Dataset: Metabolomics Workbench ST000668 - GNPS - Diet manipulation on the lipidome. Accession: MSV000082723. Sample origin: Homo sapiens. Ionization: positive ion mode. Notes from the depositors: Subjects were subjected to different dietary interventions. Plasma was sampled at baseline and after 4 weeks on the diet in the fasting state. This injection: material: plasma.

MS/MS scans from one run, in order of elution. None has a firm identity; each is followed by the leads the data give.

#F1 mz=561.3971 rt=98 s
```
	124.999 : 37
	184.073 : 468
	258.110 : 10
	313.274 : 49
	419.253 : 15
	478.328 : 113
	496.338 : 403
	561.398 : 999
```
Formula candidates: C28H58NaO9+ 0.12.

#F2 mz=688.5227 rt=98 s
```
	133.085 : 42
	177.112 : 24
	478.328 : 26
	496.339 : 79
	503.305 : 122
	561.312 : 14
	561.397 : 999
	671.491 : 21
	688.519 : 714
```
Tentative composition C34H74NO12+. A better scan would help confirm this. Some main peaks are unassigned, so the spectrum may be mixed.

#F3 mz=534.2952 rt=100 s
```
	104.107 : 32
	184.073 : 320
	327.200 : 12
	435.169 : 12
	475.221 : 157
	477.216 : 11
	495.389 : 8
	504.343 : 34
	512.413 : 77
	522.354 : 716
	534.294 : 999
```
Tentative composition C24H50KNO7P+.

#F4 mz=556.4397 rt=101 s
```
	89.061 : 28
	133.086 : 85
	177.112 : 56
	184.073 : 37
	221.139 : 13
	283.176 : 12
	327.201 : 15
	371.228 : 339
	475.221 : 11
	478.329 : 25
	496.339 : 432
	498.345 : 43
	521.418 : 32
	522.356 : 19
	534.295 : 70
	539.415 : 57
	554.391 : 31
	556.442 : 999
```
Composition C28H62NO9+; not identified further.

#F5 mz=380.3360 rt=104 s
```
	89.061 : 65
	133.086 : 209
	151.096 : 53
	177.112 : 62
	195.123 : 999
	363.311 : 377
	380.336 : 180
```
Likely 3,6,9,12-Tetraoxatetracosan-1-ol, CCCCCCCCCCCCOCCOCCOCCOCCO or a close isomer (C20H42O5, [M+NH4]+). Likely class: Organooxygen compounds.
Assigned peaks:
- 151.096 = C6H15O4+
- 195.123 = C8H19O5+
- 363.311 = C20H43O5+ (NH3 lost)
- 380.336 = C20H46NO5+ (precursor)
Candidates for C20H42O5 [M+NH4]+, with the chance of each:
- 3,6,9,12-Tetraoxatetracosan-1-ol, CCCCCCCCCCCCOCCOCCOCCOCCO (79%)
- 2-[2-[2-[2-(3-methylundecoxy)ethoxy]ethoxy]ethoxy]ethanol, CCCCCCCCC(C)CCOCCOCCOCCOCCO (4%)
- other (17%)

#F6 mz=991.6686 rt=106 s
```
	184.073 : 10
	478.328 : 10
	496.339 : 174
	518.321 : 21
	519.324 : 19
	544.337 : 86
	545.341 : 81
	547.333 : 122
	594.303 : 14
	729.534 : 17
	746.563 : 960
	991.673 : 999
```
A weak lead: LPC 16:0, C24H50NO7P, [2M+H]+. Another ion of the same compound would help confirm this.

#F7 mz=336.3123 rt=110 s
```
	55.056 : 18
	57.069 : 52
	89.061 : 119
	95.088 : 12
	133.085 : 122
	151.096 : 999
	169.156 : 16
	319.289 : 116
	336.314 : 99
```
Small ions: 89.061 C4H9O2+, 57.069 C4H9+.

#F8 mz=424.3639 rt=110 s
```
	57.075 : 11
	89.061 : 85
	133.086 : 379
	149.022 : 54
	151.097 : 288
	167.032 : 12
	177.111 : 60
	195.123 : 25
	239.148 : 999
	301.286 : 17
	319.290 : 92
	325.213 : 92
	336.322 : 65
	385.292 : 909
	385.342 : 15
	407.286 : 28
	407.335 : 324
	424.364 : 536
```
Likely Laureth-5, CCCCCCCCCCCCOCCOCCOCCOCCOCCO or a close isomer (C22H46O6, [M+NH4]+). Likely class: Organooxygen compounds.
Assigned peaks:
- 151.097 = C6H15O4+
- 239.148 = C10H23O6+
- 407.335 = C22H47O6+ (NH3 lost)
- 424.364 = C22H50NO6+ (precursor)
Candidates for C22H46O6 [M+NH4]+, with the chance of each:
- Laureth-5, CCCCCCCCCCCCOCCOCCOCCOCCOCCO (74%)
- CCCCCCCCCCC(C)OCCOCCOCCOCCOCCO (4%)
- other (22%)

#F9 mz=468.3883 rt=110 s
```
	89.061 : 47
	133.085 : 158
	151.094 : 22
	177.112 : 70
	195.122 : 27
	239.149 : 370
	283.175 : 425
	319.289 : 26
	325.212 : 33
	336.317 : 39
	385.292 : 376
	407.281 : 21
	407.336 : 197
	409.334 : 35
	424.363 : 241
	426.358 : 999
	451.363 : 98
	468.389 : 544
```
Likely formula C24H50O7 ([M+NH4]+, ion C24H54NO7+).

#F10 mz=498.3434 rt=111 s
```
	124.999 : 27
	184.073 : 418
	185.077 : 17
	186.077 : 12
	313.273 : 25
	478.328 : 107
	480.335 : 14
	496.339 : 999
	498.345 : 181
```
Tentative composition C24H51NO7P+. The selected precursor is its M+2 isotope peak.

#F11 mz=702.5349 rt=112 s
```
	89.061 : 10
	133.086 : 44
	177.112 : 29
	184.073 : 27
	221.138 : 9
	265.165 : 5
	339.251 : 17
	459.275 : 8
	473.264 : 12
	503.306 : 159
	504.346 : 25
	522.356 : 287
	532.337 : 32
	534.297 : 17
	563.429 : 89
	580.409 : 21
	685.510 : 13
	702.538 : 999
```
Tentative composition C35H76NO12+.

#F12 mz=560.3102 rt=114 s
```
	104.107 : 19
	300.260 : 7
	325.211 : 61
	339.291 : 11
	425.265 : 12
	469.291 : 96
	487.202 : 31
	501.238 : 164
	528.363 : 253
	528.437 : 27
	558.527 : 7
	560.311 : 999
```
Composition C26H52KNO7P+; not identified further. Another ion of the same compound would help confirm this.

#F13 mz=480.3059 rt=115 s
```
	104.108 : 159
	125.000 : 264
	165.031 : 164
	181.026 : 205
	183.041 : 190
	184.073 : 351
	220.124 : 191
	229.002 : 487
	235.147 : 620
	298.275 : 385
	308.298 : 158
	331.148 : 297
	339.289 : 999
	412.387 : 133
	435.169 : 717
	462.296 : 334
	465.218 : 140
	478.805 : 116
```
Tentative composition C23H47NO7P+. Likely class: Glycerophospholipids.
Assigned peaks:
- 125.000 = C2H6O4P+
- 165.031 = C5H10O4P+
- 181.026 = C5H10O5P+
- 183.041 = C5H12O5P+
- 184.073 = C5H15NO4P+
- 235.147 = C18H19+
- 298.275 = C18H36NO2+
- 339.289 = C21H39O3+
- 462.296 = C23H45NO6P+ (H2O lost)

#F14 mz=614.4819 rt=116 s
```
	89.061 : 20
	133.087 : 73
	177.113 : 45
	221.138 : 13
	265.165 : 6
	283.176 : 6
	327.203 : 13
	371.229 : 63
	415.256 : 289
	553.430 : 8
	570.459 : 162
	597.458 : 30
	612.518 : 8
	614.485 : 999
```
[M+NH4]+ of C31H64O10; a weak lead is CCCCCCCCCCCCCOCCOCCOCCOCCOCCOCCOCCOCCOCCO or something close to it. Likely class: Organooxygen compounds.
Assigned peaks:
- 133.087 = C6H13O3+
- 177.113 = C8H17O4+
- 221.138 = C10H21O5+
- 327.203 = C14H31O8+
- 371.229 = C16H35O9+
- 415.256 = C18H39O10+
- 597.458 = C31H65O10+ (NH3 lost)
- 614.485 = C31H68NO10+ (precursor)
Candidates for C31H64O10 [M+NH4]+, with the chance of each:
- CCCCCCCCCCCCCOCCOCCOCCOCCOCCOCCOCCOCCOCCO (54%)
- CC(C)CCCCCCCCCCOCCOCCOCCOCCOCCOCCOCCOCCOCCO (5%)
- other (41%)

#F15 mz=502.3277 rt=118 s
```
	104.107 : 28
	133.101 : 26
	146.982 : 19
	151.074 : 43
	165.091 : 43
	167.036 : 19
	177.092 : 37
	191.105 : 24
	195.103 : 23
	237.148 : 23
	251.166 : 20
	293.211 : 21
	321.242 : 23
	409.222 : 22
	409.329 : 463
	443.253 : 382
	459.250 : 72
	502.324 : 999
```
Neutral losses: C3H9N to 443.253. Small ions: 133.101 C10H13+, 104.107 C5H14NO+. Formula candidates: C28H44N3O5+ 0.09.

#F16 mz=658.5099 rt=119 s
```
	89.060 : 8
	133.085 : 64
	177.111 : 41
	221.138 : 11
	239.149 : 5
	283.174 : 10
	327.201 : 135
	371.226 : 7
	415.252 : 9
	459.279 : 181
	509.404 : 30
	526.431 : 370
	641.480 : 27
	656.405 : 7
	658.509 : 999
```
Tentative composition C33H72NO11+.
Assigned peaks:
- 133.085 = C6H13O3+
- 177.111 = C8H17O4+
- 327.201 = C14H31O8+
- 459.279 = C20H43O11+
- 509.404 = C27H57O8+
- 641.480 = C33H69O11+ (NH3 lost)
- 658.509 = C33H72NO11+ (precursor)
Candidates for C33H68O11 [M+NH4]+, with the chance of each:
- C13-Alcohol-10-ethoxylate, CCCCCCCCCCCCCOCCOCCOCCOCCOCCOCCOCCOCCOCCOCCO (10%)
- other (90%)

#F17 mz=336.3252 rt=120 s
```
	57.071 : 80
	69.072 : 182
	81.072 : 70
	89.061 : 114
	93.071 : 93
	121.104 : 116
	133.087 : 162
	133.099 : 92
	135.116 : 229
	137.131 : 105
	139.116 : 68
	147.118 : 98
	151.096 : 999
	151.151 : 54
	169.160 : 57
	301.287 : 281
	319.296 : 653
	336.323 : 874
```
Small ions: 135.116 C10H15+, 93.071 C7H9+, 89.061 C4H9O2+, 57.071 C4H9+.

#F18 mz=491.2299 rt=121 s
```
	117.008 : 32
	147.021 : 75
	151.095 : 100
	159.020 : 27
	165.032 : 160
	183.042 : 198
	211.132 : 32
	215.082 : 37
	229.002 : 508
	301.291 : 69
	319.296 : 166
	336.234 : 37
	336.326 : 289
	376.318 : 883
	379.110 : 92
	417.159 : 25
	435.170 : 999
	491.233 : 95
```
Tentative composition C23H41O7P2+.
Assigned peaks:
- 147.021 = C5H8O3P+
- 165.032 = C5H10O4P+
- 229.002 = C5H11O6P2+
- 435.170 = C19H33O7P2+ (C4H8 lost)
- 491.233 = C23H41O7P2+ (precursor)

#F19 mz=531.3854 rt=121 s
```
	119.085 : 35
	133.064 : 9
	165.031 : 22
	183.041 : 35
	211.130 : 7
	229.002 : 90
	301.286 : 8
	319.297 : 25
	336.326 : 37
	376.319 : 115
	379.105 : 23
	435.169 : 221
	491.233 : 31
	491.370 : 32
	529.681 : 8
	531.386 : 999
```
Composition C27H56NaO8+; not identified further. Another ion of the same compound would help confirm this.

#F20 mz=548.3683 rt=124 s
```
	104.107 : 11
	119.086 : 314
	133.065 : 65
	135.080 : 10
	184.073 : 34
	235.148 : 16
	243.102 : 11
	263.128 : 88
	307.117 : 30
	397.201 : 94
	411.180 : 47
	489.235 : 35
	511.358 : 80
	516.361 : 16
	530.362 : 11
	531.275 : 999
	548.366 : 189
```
Composition C28H55NO7P+; not identified further. Some main peaks are unassigned, so the spectrum may be mixed.

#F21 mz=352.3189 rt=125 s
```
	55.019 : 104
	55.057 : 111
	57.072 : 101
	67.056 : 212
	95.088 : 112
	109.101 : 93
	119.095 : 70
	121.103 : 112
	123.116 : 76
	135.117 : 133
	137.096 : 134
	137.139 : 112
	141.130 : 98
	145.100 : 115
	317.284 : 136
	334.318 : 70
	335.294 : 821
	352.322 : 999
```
Composition C22H42NO2+; not identified further. A better scan would help confirm this.
Assigned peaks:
- 55.019 = C3H3O+
- 109.101 = C8H13+
- 123.116 = C9H15+
- 135.117 = C10H15+
- 137.096 = C9H13O+
- 317.284 = C22H37O+ (H2O + NH3 lost)
- 335.294 = C22H39O2+ (NH3 lost)
- 352.322 = C22H42NO2+ (precursor)

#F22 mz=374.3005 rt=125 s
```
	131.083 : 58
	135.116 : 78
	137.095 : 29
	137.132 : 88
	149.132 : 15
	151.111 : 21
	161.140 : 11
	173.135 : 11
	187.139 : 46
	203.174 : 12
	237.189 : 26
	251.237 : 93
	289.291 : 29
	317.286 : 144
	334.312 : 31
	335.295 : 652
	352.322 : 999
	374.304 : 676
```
Tentative composition C22H41NNaO2+. Another ion of the same compound would help confirm this.

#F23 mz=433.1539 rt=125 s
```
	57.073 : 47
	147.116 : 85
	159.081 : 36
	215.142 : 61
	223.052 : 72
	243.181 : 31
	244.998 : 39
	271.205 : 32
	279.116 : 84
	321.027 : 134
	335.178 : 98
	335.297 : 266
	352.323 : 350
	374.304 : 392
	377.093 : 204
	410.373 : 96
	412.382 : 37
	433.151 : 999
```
Neutral losses: C4H8 to 377.093, H3PO4 to 335.178. Small ions: 147.116 C11H15+.

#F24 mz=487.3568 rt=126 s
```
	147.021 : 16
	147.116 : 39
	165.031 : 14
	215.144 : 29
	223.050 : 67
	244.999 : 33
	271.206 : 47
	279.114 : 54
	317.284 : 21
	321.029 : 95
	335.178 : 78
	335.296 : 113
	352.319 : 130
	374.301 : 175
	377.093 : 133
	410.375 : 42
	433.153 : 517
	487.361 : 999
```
Tentative composition C25H52NaO7+. Another ion of the same compound would help confirm this.

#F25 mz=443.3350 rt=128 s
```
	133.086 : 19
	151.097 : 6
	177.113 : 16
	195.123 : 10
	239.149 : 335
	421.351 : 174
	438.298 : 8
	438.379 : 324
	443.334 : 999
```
Composition C23H48NaO6+; not identified further. Another ion of the same compound would help confirm this.
